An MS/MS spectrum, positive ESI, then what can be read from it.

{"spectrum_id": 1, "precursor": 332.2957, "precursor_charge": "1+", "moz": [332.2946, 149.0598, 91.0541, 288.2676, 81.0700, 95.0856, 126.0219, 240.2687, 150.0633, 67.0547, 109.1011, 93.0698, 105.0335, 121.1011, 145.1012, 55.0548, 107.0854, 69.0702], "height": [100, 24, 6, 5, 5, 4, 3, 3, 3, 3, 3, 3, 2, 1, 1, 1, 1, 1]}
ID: Best ion formula, uncertain: C22H38NO+. The call may need more than this one scan. Estimated probability 0.62. Eluted at 5.0 min.
Peak assignments: 332.2946 = precursor | 288.2676 = C20H34N+ loss of C2H4O | 240.2687 = C16H34N+ loss of C6H4O | 145.1012 = C11H13+ loss of C11H25NO | 109.1011 = C8H13+ | 107.0854 = C8H11+ | 105.0335 = C7H5O+ | 95.0856 = C7H11+ | 93.0698 = C7H9+ | 91.0541 = C7H7+ | 81.0700 = C6H9+ | 69.0702 = C5H9+ | 67.0547 = C5H7+ | 55.0548 = C4H7+

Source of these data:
Source: Mus musculus
Acquired on: Q Exactive
Preparation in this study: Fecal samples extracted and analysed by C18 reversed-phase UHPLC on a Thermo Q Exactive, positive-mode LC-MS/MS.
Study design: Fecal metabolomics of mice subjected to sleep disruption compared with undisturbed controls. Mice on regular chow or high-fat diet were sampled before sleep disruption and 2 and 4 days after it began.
Sample: time: before sleep disruption; latitude and longitude as deposited: 42.06 N, 87.67 W; medium: regular chow diet; treatment: sleep disruption; material: feces; method: C18 RP UHPLC, Q Exactive, positive mode; strain: C57BL/6N
Data set: ONR MouseStudy
